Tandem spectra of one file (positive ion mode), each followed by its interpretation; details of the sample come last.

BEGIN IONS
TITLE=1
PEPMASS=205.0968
188.070 999 C11H10NO2+ loss of NH3
146.061 181
189.072 133
118.064 127 C8H8N+ loss of C3H5NO2
205.096 75 C11H13N2O2+ (precursor)
144.081 75
159.090 45 C10H11N2+ tryptophan immonium
142.065 42 C10H8N+ loss of CH5NO2
END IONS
Likely Tryptophan, NC(Cc1c[nH]c2ccccc12)C(=O)O (C11H12N2O2, [M+H]+). Likely class: Indoles and derivatives. This scan alone may not settle the call. Confidence 0.81. It comes off at 51 s.
Ranked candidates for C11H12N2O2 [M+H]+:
Tryptophan, NC(Cc1c[nH]c2ccccc12)C(=O)O, p=0.81
something else, p=0.19

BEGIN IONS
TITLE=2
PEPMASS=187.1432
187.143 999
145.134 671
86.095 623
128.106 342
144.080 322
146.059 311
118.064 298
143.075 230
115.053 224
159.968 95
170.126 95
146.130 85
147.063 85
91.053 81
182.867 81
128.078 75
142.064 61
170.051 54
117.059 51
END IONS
Ion formula C9H19N2O2+; adduct and structure open. This scan alone may not settle the call. It comes off at 51 s.

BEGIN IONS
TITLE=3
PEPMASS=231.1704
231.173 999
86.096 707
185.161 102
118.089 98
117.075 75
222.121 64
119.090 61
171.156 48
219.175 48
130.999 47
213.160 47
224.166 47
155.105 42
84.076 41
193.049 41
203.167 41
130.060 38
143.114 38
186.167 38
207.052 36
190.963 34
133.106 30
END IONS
Fragments with one fitting formula: 86.096 C5H12N+. Formula candidates: C11H23N2O3+, score 0.24. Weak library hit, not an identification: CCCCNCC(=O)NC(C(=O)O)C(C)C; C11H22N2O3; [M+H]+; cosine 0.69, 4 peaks. It comes off at 53 s.

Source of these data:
Species: Homo sapiens
Mass spectrometer: maXis
Study design: Fecal samples from a twin cohort were analysed by untargeted LC-MS to find non-invasive biomarkers of disease severity in non-alcoholic fatty liver disease. Healthy participants are compared with people with liver cirrhosis.
Extract: methanol-water (1:1)
Material: feces
Method: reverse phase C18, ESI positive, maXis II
Clinical group: liver cirrhosis
Project: twin study
Tags: fecal, NAFLD, twins
Repository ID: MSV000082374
